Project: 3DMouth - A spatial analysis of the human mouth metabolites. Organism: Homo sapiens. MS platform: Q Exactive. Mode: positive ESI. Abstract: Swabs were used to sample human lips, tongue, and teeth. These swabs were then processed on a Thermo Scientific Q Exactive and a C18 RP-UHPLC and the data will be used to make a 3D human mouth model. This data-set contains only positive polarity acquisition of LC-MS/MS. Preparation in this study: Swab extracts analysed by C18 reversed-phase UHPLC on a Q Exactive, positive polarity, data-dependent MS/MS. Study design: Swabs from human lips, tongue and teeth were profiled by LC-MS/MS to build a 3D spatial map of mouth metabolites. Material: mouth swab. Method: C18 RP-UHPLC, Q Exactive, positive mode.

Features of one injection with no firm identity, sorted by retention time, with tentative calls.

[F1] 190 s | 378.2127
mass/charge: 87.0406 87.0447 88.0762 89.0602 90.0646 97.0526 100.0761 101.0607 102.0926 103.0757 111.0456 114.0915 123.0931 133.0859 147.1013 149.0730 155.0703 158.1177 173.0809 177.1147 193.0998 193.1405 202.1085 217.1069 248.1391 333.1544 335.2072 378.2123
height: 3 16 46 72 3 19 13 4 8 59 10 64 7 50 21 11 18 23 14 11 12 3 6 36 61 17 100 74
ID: Precursor loses HNCO to 335.2072, C2H7N to 333.1544. Ion formula probably C17H32NO8+. A better scan would help confirm this. (p = 0.76)

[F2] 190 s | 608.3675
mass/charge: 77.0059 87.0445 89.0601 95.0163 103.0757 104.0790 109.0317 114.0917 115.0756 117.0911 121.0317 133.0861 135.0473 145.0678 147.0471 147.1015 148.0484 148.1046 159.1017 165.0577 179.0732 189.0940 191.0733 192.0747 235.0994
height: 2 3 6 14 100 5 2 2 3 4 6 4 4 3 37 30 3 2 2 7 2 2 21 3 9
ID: Assigned ions: 147.1015 C7H15O3+, 147.0471 C6H11O2S+, 103.0757 C5H11O2+. Ion formula probably C26H58NO12S+. (p = 0.85)

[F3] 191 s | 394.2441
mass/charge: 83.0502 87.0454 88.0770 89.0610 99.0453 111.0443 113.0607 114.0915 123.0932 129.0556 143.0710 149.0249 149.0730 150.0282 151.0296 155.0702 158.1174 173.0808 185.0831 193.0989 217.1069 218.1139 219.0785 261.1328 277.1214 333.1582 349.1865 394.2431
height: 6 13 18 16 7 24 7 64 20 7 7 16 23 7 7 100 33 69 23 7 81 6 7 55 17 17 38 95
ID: Precursor loses C2H7N to 349.1865. Fragment formulas: 349.1865 C16H29O8+, 261.1328 C12H21O6+, 217.1069 C10H17O5+, 114.0915 C6H12NO+. Ion C18H36NO8+, likely [M+H]+ of C18H35NO8; structure open. (p = 0.71)

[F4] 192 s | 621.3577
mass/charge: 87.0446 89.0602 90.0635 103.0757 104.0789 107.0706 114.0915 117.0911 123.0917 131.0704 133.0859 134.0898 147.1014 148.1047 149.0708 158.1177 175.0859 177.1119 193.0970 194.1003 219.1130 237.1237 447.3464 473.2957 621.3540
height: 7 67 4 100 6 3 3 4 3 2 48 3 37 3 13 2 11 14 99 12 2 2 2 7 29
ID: Low-mass fragments fit 89.0602 C4H9O2+, 87.0446 C4H7O2+.

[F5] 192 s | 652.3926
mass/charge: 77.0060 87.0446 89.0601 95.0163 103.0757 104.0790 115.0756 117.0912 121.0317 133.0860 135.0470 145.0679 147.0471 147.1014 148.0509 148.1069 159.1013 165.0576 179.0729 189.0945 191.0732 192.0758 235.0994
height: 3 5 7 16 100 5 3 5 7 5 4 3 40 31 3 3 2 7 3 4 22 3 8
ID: Peaks explained: 147.0471 C6H11O2S+, 103.0757 C5H11O2+. Ion formula probably C28H62NO13S+. (p = 0.53)

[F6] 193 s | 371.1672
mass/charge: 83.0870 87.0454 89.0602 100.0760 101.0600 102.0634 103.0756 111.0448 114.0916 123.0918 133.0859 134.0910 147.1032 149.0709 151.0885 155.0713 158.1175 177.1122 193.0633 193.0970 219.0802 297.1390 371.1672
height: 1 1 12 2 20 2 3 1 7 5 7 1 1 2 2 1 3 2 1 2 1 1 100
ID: Ion C16H28NaO8+, likely [M+Na]+ of C16H28O8; structure open. Another ion of the same compound would help confirm this. (p = 0.84)

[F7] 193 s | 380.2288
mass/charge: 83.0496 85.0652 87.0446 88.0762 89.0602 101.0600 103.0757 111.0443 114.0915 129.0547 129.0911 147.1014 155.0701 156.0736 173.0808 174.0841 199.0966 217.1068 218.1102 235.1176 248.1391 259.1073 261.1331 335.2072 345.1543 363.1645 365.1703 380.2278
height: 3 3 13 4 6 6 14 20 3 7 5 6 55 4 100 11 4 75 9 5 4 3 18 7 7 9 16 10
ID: Peaks explained: 261.1331 C12H21O6+, 217.1068 C10H17O5+, 111.0443 C6H7O2+, 103.0757 C5H11O2+. Ion formula probably C17H34NO8+. (p = 0.75)

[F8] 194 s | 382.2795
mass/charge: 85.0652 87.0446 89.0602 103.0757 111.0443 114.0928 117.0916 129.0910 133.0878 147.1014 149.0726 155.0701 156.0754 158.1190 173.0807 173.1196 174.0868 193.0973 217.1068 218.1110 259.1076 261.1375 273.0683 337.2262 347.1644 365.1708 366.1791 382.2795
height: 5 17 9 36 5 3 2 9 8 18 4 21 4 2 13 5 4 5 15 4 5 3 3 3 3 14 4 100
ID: Low-mass fragments fit 89.0602 C4H9O2+, 87.0446 C4H7O2+. Ranked ion formulas (unconfirmed): C18H40NO7+ (score 0.38, explains 67%).

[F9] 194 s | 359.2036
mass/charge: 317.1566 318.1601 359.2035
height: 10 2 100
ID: Precursor loses C3H6 to 317.1566. Ion C16H32NaO7+, likely [M+Na]+ of C16H32O7; structure open. A better scan would help confirm this. (p = 0.75).
Possible structures for C16H32O7 [M+Na]+ (probability): C=CCOCCOCCOCCOCCOCCOCCOC: 0.20; other: 0.80

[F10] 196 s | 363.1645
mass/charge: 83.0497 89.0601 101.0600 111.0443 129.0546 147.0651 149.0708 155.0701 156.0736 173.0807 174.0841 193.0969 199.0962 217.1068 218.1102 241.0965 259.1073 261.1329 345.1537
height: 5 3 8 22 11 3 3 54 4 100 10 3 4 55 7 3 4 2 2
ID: Precursor loses C6H10O4 to 217.1068. Assigned ions: 217.1068 C10H17O5+, 111.0443 C6H7O2+. [M+H]+ of C16H26O9; best candidate, uncertain: O=C(O)CCCCC(=O)OCCOCCOC(=O)CCCCC(=O)O. (p = 0.57).
Possible structures for C16H26O9 [M+H]+ (probability): O=C(O)CCCCC(=O)OCCOCCOC(=O)CCCCC(=O)O: 0.57; other: 0.43

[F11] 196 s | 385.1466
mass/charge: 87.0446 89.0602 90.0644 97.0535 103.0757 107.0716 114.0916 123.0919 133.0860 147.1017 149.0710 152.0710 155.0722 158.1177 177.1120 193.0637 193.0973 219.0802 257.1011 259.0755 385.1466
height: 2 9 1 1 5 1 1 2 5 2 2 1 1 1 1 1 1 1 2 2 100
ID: Ion C16H26NaO9+, likely [M+Na]+ of C16H26O9; structure open. Another ion of the same compound would help confirm this. (p = 0.71)

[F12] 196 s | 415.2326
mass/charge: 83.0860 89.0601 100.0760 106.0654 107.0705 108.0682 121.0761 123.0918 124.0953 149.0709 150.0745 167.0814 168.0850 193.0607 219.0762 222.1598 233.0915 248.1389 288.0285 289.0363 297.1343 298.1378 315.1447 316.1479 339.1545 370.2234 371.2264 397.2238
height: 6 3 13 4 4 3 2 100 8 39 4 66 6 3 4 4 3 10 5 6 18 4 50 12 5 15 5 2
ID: Fragment formulas: 315.1447 C16H19N4O3+, 297.1343 C16H17N4O2+, 167.0814 C8H11N2O2+, 149.0709 C8H9N2O+, 123.0918 C7H11N2+, 100.0760 C5H10NO+. Ion formula probably C22H31N4O4+. (p = 0.78)

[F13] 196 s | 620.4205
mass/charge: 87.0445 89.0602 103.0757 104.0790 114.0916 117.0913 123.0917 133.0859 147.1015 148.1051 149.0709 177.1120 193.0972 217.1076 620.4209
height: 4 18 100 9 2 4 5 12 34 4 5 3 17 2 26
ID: Main product ions: 147.1015 C7H15O3+, 133.0859 C6H13O3+, 103.0757 C5H11O2+, 89.0602 C4H9O2+. Ion C28H62NO13+, likely [M+NH4]+ of C28H58O13; structure open. (p = 0.78).
Possible structures for C28H58O13 [M+NH4]+ (probability): COCCOCCOCCOCCOCCOCCOCCOCCOCCOCCOCCOCCOC(C)C: 0.30; CCCOCCOCCOCCOCCOCCOCCOCCOCCOCCOCCOCCOCCOC: 0.13; CCOCCOCCOCCOCCOCCOCCOCCOCCOCCOCCOCCOCCOCC: 0.05; other: 0.52

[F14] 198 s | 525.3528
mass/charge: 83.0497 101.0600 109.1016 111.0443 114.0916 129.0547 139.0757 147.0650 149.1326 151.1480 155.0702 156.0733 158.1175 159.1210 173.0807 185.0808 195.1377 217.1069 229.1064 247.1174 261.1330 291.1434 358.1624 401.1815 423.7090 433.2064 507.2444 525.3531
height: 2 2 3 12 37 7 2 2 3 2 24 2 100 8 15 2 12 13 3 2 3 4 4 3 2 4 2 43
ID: Ranked ion formulas (unconfirmed): C28H49N2O7+ (score 0.13, explains 86%).

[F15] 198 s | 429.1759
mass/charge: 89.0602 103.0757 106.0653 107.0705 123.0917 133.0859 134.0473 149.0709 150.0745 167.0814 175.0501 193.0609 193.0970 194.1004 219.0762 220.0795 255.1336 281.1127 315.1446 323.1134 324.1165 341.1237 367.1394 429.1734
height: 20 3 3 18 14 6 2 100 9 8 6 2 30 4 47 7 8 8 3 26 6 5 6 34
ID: Fragments: 323.1134 C17H15N4O3+, 219.0762 C11H11N2O3+, 193.0970 C10H13N2O2+, 149.0709 C8H9N2O+, 123.0917 C7H11N2+, 107.0705 C4H11O3+. Ion formula probably C21H25N4O6+. (p = 0.56).
Possible structures for C21H24N4O6 [M+H]+ (probability): Cc1ccc(NC(=O)Nc2ccc(C)c(NC(=O)OCCOCCO)c2)cc1N=C=O (in silico): 0.14; other: 0.86

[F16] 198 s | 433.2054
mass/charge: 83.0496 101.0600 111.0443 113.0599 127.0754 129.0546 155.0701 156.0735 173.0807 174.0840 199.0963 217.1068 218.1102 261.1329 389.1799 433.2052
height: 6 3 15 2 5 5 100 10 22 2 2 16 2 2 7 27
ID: Assigned ions: 389.1799 C18H29O9+, 217.1068 C10H17O5+, 111.0443 C6H7O2+, 83.0496 C5H7O+. [M+H]+ of C20H32O10; best candidate, uncertain: 1,4,7,14,17,20-hexaoxacyclohexacosane-8,13,21,26-tetrone, O=C1CCCCC(=O)OCCOCCOC(=O)CCCCC(=O)OCCOCCO1. (p = 0.67).
Possible structures for C20H32O10 [M+H]+ (probability): 1,4,7,14,17,20-hexaoxacyclohexacosane-8,13,21,26-tetrone, O=C1CCCCC(=O)OCCOCCOC(=O)CCCCC(=O)OCCOCCO1: 0.67; other: 0.33

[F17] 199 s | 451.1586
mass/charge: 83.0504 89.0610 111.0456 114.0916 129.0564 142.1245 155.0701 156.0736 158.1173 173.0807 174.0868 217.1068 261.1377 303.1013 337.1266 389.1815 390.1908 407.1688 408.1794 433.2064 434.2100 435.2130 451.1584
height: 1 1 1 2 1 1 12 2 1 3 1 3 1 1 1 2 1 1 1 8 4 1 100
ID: Precursor loses CO2 to 407.1688. Ion formula probably C21H24N4NaO6+. Another ion of the same compound would help confirm this. (p = 0.78)

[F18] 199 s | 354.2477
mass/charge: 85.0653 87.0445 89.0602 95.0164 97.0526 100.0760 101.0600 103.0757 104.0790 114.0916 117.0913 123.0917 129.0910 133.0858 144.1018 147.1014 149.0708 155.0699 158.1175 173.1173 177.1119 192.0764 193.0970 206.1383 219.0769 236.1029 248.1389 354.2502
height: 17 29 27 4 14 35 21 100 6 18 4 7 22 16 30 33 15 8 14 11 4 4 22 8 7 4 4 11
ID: Ion formula C16H36NO7+; adduct and structure open. A better scan would help confirm this. (p = 0.96)

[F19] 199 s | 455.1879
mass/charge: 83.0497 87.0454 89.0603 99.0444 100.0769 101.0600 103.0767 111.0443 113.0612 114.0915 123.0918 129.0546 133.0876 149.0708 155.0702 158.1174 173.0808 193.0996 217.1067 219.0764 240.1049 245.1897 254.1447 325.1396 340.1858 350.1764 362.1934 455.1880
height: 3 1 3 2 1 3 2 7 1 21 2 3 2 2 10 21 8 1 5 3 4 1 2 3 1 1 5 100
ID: Ion formula C20H32NaO10+; adduct and structure open. Another ion of the same compound would help confirm this.
